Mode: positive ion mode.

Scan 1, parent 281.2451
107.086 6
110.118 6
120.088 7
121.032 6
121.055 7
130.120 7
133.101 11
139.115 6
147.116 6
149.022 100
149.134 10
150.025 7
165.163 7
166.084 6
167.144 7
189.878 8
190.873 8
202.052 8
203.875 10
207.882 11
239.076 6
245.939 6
Tentative composition C18H33O2+. This scan alone may not settle the call. Some main peaks are unassigned, so the spectrum may be mixed. tR 874 s.

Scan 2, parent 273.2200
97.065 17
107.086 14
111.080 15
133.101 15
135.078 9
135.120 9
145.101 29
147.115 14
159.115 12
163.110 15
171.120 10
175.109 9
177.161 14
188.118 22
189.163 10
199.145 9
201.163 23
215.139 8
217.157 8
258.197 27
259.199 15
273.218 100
The ion is C19H29O+. tR 882 s.

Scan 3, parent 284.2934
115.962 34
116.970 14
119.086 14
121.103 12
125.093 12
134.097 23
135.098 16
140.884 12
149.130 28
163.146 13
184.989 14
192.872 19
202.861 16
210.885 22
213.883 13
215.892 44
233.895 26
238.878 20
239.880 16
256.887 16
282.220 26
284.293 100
Tentative composition C18H38NO+. Some main peaks are unassigned, so the spectrum may be mixed. tR 890 s.

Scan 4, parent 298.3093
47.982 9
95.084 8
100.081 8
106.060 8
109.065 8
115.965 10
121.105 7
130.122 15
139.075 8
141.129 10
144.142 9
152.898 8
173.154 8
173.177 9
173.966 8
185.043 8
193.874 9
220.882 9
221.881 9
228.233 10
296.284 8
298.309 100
Tentative composition C19H40NO+. tR 894 s.

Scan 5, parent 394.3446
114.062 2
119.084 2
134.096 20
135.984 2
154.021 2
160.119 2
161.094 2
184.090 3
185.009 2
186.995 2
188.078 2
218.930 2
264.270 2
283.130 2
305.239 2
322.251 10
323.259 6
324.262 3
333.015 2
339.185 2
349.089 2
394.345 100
Likely DODPA, CC(C)(C)CC(C)(C)c1ccc(Nc2ccc(C(C)(C)CC(C)(C)C)cc2)cc1 (C28H43N, [M+H]+). Likely class: Benzene and substituted derivatives. tR 895 s.
Ranked candidates for C28H43N [M+H]+: DODPA, CC(C)(C)CC(C)(C)c1ccc(Nc2ccc(C(C)(C)CC(C)(C)C)cc2)cc1 0.80; other 0.20
Peak formulas, by exact mass: 394.345: precursor; 322.251: C23H32N+ from *C(C)(C)c1ccc(Nc2ccc(C(C)(C)CC(C)(C)C)cc2)cc1; 134.096: C9H12N+

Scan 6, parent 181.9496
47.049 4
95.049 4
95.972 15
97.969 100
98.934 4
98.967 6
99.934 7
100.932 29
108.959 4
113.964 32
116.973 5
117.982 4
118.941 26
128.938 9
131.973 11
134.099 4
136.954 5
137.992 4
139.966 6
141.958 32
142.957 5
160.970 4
Likely inorganic or metal-containing ion. tR 1004 s.

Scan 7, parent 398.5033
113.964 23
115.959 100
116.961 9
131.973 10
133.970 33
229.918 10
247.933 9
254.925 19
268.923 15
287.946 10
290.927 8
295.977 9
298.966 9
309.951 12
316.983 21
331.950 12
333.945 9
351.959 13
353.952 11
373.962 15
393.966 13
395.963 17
Likely inorganic or metal-containing ion. tR 1022 s.

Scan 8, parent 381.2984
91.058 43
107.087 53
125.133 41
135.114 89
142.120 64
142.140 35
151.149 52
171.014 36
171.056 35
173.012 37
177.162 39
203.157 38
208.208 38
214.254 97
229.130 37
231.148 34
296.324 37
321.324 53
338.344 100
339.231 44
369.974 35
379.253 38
Tentative composition C23H41O4+. Some main peaks are unassigned, so the spectrum may be mixed. tR 1129 s.

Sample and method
Acquired on: maXis
This injection: method: aqueous extract, maXis; run type: blank
Project: Human dataset
Keywords: Human, Gastrointestinal tract
MassIVE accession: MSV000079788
